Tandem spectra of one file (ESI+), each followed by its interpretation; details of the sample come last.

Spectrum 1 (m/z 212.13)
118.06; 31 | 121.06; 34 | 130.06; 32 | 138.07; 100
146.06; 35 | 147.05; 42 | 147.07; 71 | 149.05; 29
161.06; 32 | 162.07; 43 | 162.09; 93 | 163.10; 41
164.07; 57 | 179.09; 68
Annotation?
[M+H]+ of C11H17NO3; best candidate, uncertain: Methoxamine, COc1ccc(OC)c(C(O)C(C)N)c1. Estimated probability 0.58. RT = 2.9 min.
Chance of each structure for C11H17NO3 [M+H]+: Methoxamine, COc1ccc(OC)c(C(O)C(C)N)c1 (58%) | something else (42%)

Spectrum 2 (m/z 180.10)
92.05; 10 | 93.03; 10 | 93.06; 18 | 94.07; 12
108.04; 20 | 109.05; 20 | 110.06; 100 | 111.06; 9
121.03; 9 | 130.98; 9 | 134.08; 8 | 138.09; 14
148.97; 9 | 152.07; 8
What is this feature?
C10H14NO2+; most likely C10H13NO2 as [M+H]+. No structure assigned. Estimated probability 0.88. RT = 3.6 min.
Chance of each structure for C10H13NO2 [M+H]+: phenacetin, CCOc1ccc(NC(C)=O)cc1 (33%) | something else (67%)

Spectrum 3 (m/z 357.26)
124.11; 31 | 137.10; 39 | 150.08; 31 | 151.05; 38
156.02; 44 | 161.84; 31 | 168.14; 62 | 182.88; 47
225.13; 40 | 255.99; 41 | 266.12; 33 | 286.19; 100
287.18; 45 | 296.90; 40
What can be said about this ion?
Ion formula probably C22H33N2O2+. RT = 4.0 min

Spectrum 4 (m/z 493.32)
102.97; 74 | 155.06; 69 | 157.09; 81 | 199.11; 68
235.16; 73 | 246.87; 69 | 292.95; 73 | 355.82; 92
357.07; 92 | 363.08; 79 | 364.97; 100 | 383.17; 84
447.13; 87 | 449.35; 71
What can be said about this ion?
Ion formula probably C26H46NaO7+. The call may need more than this one scan. RT = 5.9 min

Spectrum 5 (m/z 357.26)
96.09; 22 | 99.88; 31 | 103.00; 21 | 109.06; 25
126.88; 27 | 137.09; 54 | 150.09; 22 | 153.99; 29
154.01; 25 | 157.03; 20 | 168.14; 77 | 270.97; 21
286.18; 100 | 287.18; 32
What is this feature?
Ion formula probably C22H33N2O2+. RT = 3.3 min

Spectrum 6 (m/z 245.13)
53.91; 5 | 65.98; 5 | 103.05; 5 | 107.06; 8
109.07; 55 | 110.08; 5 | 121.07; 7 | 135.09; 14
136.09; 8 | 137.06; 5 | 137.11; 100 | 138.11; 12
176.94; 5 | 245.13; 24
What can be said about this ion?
[M+H]+ of C14H16N2O2; best candidate, uncertain: Imiloxan, CCn1ccnc1CC1COc2ccccc2O1. Estimated probability 0.67. RT = 3.3 min.
Chance of each structure for C14H16N2O2 [M+H]+: Imiloxan, CCn1ccnc1CC1COc2ccccc2O1 (67%) | something else (33%)

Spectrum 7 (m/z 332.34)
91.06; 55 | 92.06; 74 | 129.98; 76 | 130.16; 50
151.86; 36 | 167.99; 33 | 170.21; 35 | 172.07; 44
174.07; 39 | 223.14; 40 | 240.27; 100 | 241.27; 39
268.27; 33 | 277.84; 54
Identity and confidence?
Ion formula probably C23H42N+. A better scan would help confirm this. RT = 8.1 min

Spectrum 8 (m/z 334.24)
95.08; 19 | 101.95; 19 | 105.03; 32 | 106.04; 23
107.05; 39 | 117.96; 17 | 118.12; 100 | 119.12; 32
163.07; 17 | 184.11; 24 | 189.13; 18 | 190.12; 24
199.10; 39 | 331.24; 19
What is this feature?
Ion formula probably C20H32NO3+. A better scan would help confirm this. RT = 4.0 min

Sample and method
Acquired on: maXis
Extract: methanol
Run type: standard
Dose: 10 µM
Study: NIH Pharmacologically Active Library
